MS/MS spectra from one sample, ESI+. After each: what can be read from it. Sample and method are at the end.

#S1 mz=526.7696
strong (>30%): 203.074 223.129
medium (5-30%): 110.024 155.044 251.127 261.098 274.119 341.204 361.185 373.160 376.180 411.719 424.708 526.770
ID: Small ions: 155.044 C6H7N2O3+, 110.024 C5H4NO2+. Formula: undetermined. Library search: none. Eluted at 87 s.

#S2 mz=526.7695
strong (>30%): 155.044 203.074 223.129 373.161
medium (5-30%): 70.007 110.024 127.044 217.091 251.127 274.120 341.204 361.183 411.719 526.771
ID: Small ions: 155.044 C6H7N2O3+, 110.024 C5H4NO2+. Formula: undetermined. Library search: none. Eluted at 83 s.

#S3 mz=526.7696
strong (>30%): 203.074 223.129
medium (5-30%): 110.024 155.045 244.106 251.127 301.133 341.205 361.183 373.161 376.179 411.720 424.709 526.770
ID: Small ions: 155.045 C6H7N2O3+, 110.024 C5H4NO2+. Formula: undetermined. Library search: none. Eluted at 90 s.

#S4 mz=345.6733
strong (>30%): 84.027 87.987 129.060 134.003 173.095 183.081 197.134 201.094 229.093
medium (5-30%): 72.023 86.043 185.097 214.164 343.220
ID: Formula: undetermined. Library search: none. Eluted at 76 s.

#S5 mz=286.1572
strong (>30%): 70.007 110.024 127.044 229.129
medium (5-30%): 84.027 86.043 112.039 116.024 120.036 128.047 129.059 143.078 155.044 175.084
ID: Small ions: 112.039 C5H6NO2+, 110.024 C5H4NO2+. Formula: undetermined. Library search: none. Eluted at 75 s.

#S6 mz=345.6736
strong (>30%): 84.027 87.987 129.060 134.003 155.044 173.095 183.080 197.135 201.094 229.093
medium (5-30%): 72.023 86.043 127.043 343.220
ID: Formula: undetermined. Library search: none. Eluted at 75 s.

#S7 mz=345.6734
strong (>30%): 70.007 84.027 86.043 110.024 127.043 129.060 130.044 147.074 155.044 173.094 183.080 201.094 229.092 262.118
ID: Small ions: 110.024 C5H4NO2+. Formula: undetermined. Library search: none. Eluted at 70 s.

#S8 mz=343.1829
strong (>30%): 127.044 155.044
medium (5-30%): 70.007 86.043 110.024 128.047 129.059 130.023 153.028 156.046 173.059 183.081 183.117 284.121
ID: Small ions: 110.024 C5H4NO2+. Formula: undetermined. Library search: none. Eluted at 62 s.

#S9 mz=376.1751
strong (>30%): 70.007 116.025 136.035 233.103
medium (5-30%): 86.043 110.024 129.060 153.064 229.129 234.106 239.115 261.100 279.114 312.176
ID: Small ions: 110.024 C5H4NO2+. Formula: undetermined. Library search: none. Eluted at 67 s.

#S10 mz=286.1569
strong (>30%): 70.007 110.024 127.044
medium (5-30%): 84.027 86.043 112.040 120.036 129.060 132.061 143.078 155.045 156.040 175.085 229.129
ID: Small ions: 112.040 C5H6NO2+, 110.024 C5H4NO2+. Formula: undetermined. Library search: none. Eluted at 73 s.

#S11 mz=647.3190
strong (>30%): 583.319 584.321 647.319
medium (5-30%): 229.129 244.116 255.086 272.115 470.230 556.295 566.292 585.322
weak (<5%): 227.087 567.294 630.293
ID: Formula candidates: C25H51N4O13S+ (97% of fragment height). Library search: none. Eluted at 64 s.

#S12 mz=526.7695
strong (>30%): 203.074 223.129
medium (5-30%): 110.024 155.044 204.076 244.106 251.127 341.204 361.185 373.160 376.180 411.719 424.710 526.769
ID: Small ions: 155.044 C6H7N2O3+, 110.024 C5H4NO2+. Formula: undetermined. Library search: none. Eluted at 89 s.

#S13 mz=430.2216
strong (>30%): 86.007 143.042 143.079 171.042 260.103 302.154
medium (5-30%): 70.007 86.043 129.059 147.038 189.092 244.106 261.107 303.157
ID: Formula: undetermined. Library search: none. Eluted at 82 s.

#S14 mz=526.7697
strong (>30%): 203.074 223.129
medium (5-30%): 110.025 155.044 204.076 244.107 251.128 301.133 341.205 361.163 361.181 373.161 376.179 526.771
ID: Small ions: 155.044 C6H7N2O3+, 110.025 C5H4NO2+. Formula: undetermined. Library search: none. Eluted at 92 s.

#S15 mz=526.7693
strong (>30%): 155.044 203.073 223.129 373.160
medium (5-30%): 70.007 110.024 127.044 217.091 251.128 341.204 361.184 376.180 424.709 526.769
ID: Small ions: 155.044 C6H7N2O3+, 110.024 C5H4NO2+. Formula: undetermined. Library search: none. Eluted at 81 s.

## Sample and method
Instrument: impact HD
Extract: 50% methanol-water
Setting: anaerobic
Medium: diluted BHI
Time: 48 h
Treatment: coffee extract
Run type: medium control
Title: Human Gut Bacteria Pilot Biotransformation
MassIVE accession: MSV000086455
